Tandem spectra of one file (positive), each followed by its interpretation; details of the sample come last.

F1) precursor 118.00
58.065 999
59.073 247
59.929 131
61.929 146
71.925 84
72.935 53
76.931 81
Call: Reads as inorganic or metal-containing ion. A better scan would help confirm this. Estimated probability 0.78. RT 17.2 min.

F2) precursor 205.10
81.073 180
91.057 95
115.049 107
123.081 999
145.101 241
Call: Unknown. RT 17.3 min.

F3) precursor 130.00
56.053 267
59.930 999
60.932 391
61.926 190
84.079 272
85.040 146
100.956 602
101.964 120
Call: Reads as inorganic or metal-containing ion. Estimated probability 0.80. RT 17.3 min.

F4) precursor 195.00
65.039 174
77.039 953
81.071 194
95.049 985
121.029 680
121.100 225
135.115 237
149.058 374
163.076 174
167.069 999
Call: Not annotated. RT 17.3 min.

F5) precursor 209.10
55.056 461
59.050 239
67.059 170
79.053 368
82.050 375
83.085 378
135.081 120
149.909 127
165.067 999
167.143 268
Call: Reads as inorganic or metal-containing ion. A better scan would help confirm this. Estimated probability 0.78. RT 17.3 min.

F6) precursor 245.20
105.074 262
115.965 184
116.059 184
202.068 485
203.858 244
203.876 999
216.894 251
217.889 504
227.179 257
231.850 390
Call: Reads as inorganic or metal-containing ion. A better scan would help confirm this. Estimated probability 0.78. RT 17.3 min.

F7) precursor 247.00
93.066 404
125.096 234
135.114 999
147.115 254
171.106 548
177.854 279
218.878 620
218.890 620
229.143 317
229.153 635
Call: Reads as inorganic or metal-containing ion. A better scan would help confirm this. Estimated probability 0.78. RT 17.3 min.

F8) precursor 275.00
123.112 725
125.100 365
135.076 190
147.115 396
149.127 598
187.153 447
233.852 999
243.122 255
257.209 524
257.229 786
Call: Reads as inorganic or metal-containing ion. A better scan would help confirm this. Estimated probability 0.78. RT 17.3 min.

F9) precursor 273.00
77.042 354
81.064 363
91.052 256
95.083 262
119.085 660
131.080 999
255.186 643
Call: Reads as inorganic or metal-containing ion. A better scan would help confirm this. Estimated probability 0.78. RT 17.3 min.

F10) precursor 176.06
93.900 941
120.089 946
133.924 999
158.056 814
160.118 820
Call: Reads as inorganic or metal-containing ion. A better scan would help confirm this. Estimated probability 0.78. RT 17.3 min.

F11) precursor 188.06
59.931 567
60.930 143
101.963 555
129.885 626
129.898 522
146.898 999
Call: Reads as inorganic or metal-containing ion. Estimated probability 0.80. RT 17.3 min.

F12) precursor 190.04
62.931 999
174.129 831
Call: Reads as inorganic or metal-containing ion. A better scan would help confirm this. Estimated probability 0.78. RT 17.3 min.

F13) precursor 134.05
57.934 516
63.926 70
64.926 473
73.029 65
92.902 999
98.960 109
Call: Reads as inorganic or metal-containing ion. Estimated probability 0.80. RT 17.3 min.

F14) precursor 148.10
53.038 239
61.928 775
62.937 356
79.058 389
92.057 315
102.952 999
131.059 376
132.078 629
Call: Reads as inorganic or metal-containing ion. A better scan would help confirm this. Estimated probability 0.78. RT 17.3 min.

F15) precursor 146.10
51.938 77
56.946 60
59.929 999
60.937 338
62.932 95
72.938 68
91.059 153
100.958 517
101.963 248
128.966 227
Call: Reads as inorganic or metal-containing ion. Estimated probability 0.80. RT 17.3 min.

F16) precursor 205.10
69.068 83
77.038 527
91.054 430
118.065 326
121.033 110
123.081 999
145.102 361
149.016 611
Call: Fragments with one fitting formula: 77.038 C6H5+. RT 17.3 min.

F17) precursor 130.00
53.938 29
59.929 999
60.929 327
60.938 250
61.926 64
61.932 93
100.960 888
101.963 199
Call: Reads as inorganic or metal-containing ion. Estimated probability 0.80. RT 17.3 min.

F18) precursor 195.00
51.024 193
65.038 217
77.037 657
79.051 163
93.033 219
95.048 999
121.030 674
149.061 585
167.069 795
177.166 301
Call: Unknown. RT 17.3 min.

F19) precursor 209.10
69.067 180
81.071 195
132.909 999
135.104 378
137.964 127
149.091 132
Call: Reads as inorganic or metal-containing ion. A better scan would help confirm this. Estimated probability 0.78. RT 17.3 min.

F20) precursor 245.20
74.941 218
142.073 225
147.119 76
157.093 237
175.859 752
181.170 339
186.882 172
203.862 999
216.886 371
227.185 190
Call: Reads as inorganic or metal-containing ion. Estimated probability 0.80. RT 17.3 min.

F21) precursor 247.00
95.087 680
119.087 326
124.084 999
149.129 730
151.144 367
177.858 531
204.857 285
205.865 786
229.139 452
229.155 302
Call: Reads as inorganic or metal-containing ion. A better scan would help confirm this. Estimated probability 0.78. RT 17.3 min.

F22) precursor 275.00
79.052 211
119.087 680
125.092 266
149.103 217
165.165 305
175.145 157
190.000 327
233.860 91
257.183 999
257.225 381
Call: Reads as inorganic or metal-containing ion. A better scan would help confirm this. Estimated probability 0.78. RT 17.3 min.

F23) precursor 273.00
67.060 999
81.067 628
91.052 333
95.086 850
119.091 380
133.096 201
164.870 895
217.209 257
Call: Reads as inorganic or metal-containing ion. A better scan would help confirm this. Estimated probability 0.78. RT 17.3 min.

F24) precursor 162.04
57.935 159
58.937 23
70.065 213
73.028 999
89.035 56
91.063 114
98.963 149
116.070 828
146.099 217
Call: Unknown. RT 17.3 min.

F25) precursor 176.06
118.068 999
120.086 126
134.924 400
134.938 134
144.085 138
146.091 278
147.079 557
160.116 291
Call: Reads as inorganic or metal-containing ion. A better scan would help confirm this. Estimated probability 0.78. RT 17.3 min.

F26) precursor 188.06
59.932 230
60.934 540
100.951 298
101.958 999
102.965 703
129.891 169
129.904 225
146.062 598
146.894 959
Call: Reads as inorganic or metal-containing ion. Estimated probability 0.80. RT 17.3 min.

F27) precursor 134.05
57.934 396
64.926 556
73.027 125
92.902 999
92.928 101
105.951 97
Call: Reads as inorganic or metal-containing ion. Estimated probability 0.80. RT 17.3 min.

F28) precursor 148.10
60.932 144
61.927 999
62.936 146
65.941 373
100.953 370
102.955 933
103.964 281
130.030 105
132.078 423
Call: Reads as inorganic or metal-containing ion. Estimated probability 0.80. RT 17.3 min.

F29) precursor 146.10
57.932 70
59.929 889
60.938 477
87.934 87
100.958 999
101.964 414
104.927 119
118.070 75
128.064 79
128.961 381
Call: Reads as inorganic or metal-containing ion. Estimated probability 0.80. RT 17.3 min.

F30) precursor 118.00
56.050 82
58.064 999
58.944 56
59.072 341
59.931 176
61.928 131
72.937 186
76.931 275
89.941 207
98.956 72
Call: Reads as inorganic or metal-containing ion. A better scan would help confirm this. Estimated probability 0.78. RT 17.3 min.

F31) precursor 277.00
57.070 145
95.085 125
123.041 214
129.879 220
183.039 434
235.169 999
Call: Fragments with one fitting formula: 57.070 C4H9+. RT 17.3 min.

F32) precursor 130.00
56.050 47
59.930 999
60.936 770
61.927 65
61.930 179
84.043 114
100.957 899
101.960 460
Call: Reads as inorganic or metal-containing ion. Estimated probability 0.80. RT 17.3 min.

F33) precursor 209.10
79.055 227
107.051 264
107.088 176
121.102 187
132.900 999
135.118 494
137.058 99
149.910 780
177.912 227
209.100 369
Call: Reads as inorganic or metal-containing ion. A better scan would help confirm this. Estimated probability 0.78. RT 17.3 min.

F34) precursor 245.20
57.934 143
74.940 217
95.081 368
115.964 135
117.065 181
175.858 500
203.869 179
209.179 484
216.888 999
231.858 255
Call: Reads as inorganic or metal-containing ion. A better scan would help confirm this. Estimated probability 0.78. RT 17.3 min.

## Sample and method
Organism or sample type: Mus musculus
Instrument: ABI Sciex 5600 TripleTOF
Preparation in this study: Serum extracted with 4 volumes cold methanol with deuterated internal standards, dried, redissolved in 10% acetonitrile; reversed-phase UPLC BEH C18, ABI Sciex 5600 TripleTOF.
Treatment: none (chow diet)
Genotype: wild type
Material: serum
Sample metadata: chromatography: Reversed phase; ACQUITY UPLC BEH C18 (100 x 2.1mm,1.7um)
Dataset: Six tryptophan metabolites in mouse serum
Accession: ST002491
